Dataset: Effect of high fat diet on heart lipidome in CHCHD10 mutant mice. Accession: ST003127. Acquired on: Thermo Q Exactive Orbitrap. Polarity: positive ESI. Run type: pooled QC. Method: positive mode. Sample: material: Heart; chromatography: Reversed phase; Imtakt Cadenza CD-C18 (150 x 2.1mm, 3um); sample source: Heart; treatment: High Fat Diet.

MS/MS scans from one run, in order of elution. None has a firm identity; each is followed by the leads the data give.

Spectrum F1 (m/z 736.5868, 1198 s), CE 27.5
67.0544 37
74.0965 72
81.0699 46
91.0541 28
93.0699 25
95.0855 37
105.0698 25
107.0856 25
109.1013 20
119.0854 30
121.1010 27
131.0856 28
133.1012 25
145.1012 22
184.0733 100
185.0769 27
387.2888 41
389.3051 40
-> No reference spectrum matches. Tentative formulas, best first: C47H78NO5+ (score 0.77, explains 95%). Assuming C47H78NO5+: fragments: 389.3051 C25H41O3+, 387.2888 C25H39O3+, 119.0854 C9H11+, 95.0855 C7H11+, 81.0699 C6H9+, 67.0544 C5H7+.

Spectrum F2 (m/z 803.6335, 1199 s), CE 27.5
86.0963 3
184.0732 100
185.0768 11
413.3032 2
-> [M+H]+ of PC 37:1, C45H88NO8P. The selected precursor is its M+1 isotope peak. Confidence 0.93.

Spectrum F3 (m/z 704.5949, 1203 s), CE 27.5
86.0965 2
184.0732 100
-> Ion formula probably C40H83NO6P+. Confidence 0.81.

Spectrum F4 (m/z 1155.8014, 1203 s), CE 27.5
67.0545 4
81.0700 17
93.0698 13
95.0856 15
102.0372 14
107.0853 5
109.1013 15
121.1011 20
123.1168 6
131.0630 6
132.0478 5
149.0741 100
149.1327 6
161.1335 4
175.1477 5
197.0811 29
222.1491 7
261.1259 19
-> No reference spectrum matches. No formula scored well. Small ions: 149.1327 C11H17+, 123.1168 C9H15+, 121.1011 C9H13+, 109.1013 C8H13+, 107.0853 C8H11+, 95.0856 C7H11+, 93.0698 C7H9+, 81.0700 C6H9+.

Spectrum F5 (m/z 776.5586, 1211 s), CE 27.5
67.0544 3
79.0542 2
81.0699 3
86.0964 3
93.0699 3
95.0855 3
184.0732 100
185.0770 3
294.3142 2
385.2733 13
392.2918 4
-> Ion formula probably C45H79NO7P+. Likely class: Glycerophospholipids. Confidence 0.85. The spectrum may be mixed.

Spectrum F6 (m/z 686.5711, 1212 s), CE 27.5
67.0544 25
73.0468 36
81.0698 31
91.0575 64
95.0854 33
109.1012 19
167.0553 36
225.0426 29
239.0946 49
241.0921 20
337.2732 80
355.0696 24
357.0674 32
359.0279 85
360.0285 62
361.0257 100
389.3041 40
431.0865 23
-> Main product ions: 389.3041 C25H41O3+, 337.2732 C21H37O3+. Ion formula probably C43H76NO5+. The spectrum may be mixed.

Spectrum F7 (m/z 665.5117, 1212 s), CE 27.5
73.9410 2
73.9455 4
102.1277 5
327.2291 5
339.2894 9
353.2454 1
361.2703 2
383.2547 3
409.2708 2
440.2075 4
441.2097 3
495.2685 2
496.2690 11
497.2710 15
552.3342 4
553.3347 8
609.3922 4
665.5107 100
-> The ion is C41H70NaO5+. This ion alone may not settle the call.

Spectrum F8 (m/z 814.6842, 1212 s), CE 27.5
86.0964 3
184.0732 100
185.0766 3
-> Probably SM 42:2;O2, C47H93N2O6P, as [M+H]+. The selected precursor is its M+1 isotope peak. Confidence 0.85. The spectrum may be mixed.

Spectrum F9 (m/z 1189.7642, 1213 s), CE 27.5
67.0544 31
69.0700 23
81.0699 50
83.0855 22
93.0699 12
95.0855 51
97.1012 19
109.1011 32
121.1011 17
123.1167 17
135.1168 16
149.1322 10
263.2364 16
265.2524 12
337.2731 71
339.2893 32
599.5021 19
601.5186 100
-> Main product ions: 337.2731 C21H37O3+, 95.0855 C7H11+, 81.0699 C6H9+. Ion formula probably C63H115O16P2+. Confidence 0.89.

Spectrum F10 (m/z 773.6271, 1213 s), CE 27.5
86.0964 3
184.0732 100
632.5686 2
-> Probably PC O-36:2, C44H86NO7P, as [M+H]+. The selected precursor is its M+1 isotope peak. Confidence 0.89. The spectrum may be mixed.

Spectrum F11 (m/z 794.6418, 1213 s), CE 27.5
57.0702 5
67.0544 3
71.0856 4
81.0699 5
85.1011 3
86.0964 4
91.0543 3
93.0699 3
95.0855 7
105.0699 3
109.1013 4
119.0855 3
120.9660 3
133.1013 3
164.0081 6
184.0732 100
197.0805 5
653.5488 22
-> Ion formula probably C47H89NO6P+. This ion alone may not settle the call. Confidence 0.78. The spectrum may be mixed.

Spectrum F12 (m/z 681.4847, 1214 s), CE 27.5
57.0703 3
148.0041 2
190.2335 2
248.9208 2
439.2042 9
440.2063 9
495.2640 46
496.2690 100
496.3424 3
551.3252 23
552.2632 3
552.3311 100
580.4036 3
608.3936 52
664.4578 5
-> The ion is C41H70KO5+. This ion alone may not settle the call. Much of the strong signal is not assigned to this ion.

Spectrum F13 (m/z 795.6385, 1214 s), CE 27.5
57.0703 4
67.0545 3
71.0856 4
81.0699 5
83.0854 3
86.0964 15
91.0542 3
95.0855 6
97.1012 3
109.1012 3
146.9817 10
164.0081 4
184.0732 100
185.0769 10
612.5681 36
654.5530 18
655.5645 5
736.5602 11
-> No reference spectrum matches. No formula scored well. Small ions: 95.0855 C7H11+, 86.0964 C5H12N+.

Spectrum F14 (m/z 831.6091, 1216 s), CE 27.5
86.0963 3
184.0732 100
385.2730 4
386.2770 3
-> The ion is C49H85NO7P+. The selected precursor is its M+1 isotope peak. Confidence 0.97. The spectrum may be mixed.

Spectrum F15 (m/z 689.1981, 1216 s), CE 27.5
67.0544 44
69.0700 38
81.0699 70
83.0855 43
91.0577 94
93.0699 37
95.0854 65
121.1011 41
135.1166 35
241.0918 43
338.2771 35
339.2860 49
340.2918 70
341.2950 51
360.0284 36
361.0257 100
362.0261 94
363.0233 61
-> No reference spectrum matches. No formula scored well. Small ions: 135.1166 C10H15+, 121.1011 C9H13+, 95.0854 C7H11+, 93.0699 C7H9+, 83.0855 C6H11+, 81.0699 C6H9+, 69.0700 C5H9+, 67.0544 C5H7+. The spectrum may be mixed.

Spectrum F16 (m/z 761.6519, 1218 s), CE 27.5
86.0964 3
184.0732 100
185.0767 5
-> Likely formula C43H89N2O6P ([M+H]+, ion C43H90N2O6P+). Confidence 0.88.

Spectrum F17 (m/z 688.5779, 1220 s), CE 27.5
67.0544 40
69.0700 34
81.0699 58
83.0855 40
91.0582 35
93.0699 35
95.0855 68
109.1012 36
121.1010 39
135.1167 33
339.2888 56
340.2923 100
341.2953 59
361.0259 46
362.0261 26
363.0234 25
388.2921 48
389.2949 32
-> The ion is C43H76NO5+. Likely class: Glycerolipids. The selected precursor is its M+2 isotope peak. Confidence 0.91.

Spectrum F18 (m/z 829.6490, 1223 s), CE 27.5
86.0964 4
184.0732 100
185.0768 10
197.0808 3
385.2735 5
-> Ion formula probably C47H91NO8P+.

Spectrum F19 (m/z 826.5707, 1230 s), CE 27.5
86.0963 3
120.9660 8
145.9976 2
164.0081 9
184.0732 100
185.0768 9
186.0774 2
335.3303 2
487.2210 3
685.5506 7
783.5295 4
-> Ion formula probably C47H82NNaO7P+. Confidence 0.74.

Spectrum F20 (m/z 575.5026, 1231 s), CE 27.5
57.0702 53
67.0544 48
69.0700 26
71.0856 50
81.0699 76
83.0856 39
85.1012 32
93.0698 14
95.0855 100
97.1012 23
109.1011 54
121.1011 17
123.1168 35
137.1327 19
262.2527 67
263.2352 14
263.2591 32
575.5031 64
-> Ion formula probably C37H67O4+. This spectrum alone may not be enough to confirm it. Confidence 0.65.

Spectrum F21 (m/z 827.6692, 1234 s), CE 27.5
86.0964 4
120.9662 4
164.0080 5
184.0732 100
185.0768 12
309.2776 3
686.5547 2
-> Probably PC O-40:3, C48H92NO7P, as [M+H]+. The selected precursor is its M+1 isotope peak. Confidence 0.74.

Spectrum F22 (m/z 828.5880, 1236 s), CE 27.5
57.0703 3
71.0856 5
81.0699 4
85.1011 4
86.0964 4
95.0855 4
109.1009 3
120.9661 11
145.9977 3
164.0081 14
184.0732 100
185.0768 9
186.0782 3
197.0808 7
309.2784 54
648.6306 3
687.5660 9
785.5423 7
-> Ion formula probably C47H84NNaO7P+. This ion alone may not settle the call. Confidence 0.67. The spectrum may be mixed.

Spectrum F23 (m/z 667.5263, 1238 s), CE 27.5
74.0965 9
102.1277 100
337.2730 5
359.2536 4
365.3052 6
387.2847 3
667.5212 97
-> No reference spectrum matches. No formula scored well. Small ions: 102.1277 C6H16N+, 74.0965 C4H12N+.

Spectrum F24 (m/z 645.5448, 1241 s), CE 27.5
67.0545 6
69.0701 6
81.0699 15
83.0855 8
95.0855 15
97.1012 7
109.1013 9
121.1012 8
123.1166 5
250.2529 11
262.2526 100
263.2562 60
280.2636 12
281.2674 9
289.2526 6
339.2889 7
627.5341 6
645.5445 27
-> The ion is C41H73O5+. A better scan would help confirm this. Much of the strong signal is not assigned to this ion.

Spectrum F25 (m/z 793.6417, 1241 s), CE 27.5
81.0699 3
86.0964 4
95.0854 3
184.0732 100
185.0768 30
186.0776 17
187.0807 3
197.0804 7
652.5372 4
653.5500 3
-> Likely formula C43H86NO8P ([M+NH4]+, ion C43H90N2O8P+). Confidence 0.88.
